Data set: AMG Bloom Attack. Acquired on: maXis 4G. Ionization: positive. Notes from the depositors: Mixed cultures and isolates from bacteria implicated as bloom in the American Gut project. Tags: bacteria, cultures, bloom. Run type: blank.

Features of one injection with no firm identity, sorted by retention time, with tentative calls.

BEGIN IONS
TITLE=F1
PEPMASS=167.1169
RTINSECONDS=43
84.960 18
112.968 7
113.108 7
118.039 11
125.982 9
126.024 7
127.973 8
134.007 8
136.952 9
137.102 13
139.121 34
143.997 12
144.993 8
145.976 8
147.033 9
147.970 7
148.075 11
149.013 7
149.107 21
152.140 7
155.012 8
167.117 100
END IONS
Tentative composition C9H15N2O+. A better scan would help confirm this.

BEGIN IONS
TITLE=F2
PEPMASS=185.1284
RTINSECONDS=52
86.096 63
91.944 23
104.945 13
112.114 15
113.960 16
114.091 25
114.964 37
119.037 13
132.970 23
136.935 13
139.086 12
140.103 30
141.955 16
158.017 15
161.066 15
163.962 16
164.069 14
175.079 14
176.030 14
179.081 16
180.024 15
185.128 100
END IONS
Tentative composition C9H17N2O2+. Much of the strong signal is not assigned to this ion.

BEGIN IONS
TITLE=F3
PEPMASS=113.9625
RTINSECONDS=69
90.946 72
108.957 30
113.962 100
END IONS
Likely inorganic or metal-containing ion. A better scan would help confirm this.

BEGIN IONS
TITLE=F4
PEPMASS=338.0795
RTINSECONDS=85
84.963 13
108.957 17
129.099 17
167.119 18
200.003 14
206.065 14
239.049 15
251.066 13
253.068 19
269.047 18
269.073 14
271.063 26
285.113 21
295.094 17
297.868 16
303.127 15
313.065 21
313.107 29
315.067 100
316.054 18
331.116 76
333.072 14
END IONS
No formula scored well. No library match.

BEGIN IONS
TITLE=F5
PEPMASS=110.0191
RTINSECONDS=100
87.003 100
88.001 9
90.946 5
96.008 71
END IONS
Likely magnesium adduct ion: MgC2H7O2Na+.

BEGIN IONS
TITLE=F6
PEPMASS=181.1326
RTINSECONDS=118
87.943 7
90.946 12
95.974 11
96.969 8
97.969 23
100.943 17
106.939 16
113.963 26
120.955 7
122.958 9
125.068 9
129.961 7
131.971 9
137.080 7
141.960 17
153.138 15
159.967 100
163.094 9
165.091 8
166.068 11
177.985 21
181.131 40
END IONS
Losses from the precursor: CO to 153.138. No formula scored well. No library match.

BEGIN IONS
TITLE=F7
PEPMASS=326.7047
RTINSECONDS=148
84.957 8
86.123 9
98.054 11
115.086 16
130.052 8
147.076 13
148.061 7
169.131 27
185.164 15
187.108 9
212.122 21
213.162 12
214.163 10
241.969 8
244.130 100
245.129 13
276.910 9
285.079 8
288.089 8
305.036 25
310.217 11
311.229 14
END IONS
Low-mass fragments fit 115.086 C5H11N2O+. No formula scored well. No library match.

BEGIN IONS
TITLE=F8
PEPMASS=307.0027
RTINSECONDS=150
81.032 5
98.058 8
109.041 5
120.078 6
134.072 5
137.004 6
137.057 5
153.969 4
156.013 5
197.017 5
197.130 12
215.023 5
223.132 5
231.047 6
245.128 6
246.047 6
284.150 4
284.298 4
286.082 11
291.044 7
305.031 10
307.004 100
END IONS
Composition C10H9ClN4NaO2S+; not identified further. Another ion of the same compound would help confirm this.
